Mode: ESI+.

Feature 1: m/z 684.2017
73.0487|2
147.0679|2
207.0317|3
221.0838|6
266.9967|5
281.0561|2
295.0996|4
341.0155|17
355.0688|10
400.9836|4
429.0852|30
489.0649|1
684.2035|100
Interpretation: Reads as siloxane background ion. RT 8.1 min.

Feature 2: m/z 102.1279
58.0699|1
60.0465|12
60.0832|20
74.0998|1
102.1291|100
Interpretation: Tentative composition C6H16N+. RT 8.1 min.

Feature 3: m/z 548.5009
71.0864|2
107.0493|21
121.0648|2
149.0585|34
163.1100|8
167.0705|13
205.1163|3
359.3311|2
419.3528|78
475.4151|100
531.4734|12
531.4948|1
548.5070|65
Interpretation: Likely Irganox 1076, CCCCCCCCCCCCCCCCCCOC(=O)CCc1cc(C(C)(C)C)c(O)c(C(C)(C)C)c1 or a close isomer (C35H62O3, [M+NH4]+). Likely class: Fatty Acyls. RT 8.1 min.
Annotated peaks: 548.5070 precursor; 475.4151 C31H55O3+ loss of C4H11N; 419.3528 C27H47O3+; 167.0705 C9H11O3+; 107.0493 C7H7O+
Chance of each structure for C35H62O3 [M+NH4]+: Irganox 1076, CCCCCCCCCCCCCCCCCCOC(=O)CCc1cc(C(C)(C)C)c(O)c(C(C)(C)C)c1 0.45; octadecyl 3-(2,3-ditert-butyl-4-hydroxyphenyl)propanoate, CCCCCCCCCCCCCCCCCCOC(=O)CCc1ccc(O)c(C(C)(C)C)c1C(C)(C)C 0.03; none of these 0.52

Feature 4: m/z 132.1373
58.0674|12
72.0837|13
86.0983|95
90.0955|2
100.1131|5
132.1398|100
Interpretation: Tentative composition C7H18NO+. This scan alone may not settle the call. Much of the strong signal is not assigned to this ion. RT 8.2 min.

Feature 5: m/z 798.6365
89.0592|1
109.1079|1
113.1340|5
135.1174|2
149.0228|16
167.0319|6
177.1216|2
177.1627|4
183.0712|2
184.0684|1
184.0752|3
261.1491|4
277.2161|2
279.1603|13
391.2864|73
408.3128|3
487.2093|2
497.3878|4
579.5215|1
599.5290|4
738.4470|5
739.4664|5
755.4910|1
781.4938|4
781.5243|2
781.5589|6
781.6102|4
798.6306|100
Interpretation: Tentatively the lipid PC O-36:0 (C44H90NO7P, [M+Na]+). Another ion of the same compound would help confirm this. RT 8.3 min.
Annotated peaks: 798.6306 precursor; 781.6102 C44H87NaO7P+ loss of NH3; 391.2864 C24H39O4+; 279.1603 C16H23O4+; 261.1491 C16H21O3+; 149.0228 C8H5O3+

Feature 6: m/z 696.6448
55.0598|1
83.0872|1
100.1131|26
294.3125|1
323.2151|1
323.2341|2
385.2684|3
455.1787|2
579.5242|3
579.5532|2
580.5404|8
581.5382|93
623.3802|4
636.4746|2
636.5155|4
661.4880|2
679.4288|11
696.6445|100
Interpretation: Fragments with one fitting formula: 100.1131 C6H14N+. Tentative formulas, best first: C43H86NO5+ (53% of fragment height). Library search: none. RT 8.4 min.

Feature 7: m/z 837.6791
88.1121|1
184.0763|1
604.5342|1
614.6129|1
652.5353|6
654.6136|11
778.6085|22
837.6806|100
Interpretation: Probably SM 42:1;O2, C47H95N2O6P, as [M+Na]+. RT 8.4 min.
Annotated peaks: 837.6806 precursor; 778.6085 C44H86NNaO6P+ loss of C3H9N

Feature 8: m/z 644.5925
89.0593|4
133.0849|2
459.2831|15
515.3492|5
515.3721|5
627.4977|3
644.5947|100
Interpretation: The ion is C40H79NNaO3+. Another ion of the same compound would help confirm this. RT 8.4 min.

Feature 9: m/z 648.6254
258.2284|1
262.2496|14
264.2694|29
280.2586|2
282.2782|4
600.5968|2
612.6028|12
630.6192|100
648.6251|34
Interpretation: Tentatively the lipid Cer 42:2;O2 (C42H81NO3, [M+H]+). RT 8.5 min.
Annotated peaks: 648.6251 precursor; 630.6192 C42H80NO2+ loss of H2O; 282.2782 C18H36NO+; 264.2694 C18H34N+

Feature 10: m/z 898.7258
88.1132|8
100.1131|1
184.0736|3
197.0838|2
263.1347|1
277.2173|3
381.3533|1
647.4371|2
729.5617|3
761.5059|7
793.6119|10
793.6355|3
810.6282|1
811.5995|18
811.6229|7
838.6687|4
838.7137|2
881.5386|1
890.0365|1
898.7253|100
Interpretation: Fragments with one fitting formula: 100.1131 C6H14N+, 88.1132 C5H14N+. No formula scored well. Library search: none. RT 8.5 min.

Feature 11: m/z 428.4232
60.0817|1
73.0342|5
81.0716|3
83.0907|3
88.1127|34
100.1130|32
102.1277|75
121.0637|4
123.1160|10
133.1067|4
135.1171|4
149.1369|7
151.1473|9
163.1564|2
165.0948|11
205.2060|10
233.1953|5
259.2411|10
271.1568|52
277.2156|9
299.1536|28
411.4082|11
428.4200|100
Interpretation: Fragments with one fitting formula: 135.1171 C10H15+, 102.1277 C6H16N+, 100.1130 C6H14N+, 88.1127 C5H14N+. No formula scored well. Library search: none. RT 8.5 min.

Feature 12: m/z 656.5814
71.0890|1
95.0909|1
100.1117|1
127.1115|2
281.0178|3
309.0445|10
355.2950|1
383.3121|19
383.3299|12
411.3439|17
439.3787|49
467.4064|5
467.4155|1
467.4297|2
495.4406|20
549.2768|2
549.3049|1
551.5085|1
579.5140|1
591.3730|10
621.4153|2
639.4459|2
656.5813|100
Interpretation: The ion is C39H78NO6+. Likely class: Glycerolipids. This scan alone may not settle the call. RT 8.7 min.
Annotated peaks: 656.5813 precursor; 495.4406 C31H59O4+; 467.4064 C29H55O4+; 439.3787 C27H51O4+

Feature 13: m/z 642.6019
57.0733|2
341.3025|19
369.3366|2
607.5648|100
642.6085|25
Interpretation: Tentative composition C39H80NO5+. RT 8.8 min.
Annotated peaks: 642.6085 precursor; 607.5648 C39H75O4+ loss of H2O + NH3

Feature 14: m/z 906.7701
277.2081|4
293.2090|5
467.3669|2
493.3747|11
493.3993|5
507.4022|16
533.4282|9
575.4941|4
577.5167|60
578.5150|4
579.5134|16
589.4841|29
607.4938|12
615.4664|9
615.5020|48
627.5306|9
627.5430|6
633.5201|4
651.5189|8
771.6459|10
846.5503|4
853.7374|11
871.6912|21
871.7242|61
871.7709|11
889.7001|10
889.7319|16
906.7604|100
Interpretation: No formula scored well. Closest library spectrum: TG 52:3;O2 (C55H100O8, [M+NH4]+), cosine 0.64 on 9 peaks; too weak to name it. RT 8.9 min.

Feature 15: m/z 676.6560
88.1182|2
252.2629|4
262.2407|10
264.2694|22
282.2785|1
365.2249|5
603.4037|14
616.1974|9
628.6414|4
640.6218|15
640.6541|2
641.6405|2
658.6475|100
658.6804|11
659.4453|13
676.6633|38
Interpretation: Tentative composition C44H86NO3+. RT 8.9 min.
Annotated peaks: 676.6633 precursor; 658.6475 C44H84NO2+ loss of H2O; 628.6414 C43H82NO+ loss of CH4O2; 264.2694 C18H34N+

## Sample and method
Organism or sample type: Rattus norvegicus
Treatment: 10 minutes exercise
Material: isolated skeletal muscle mitochondria (gastrocnemius)
Method: positive mode
Strain: low capacity runner (LCR)
Project: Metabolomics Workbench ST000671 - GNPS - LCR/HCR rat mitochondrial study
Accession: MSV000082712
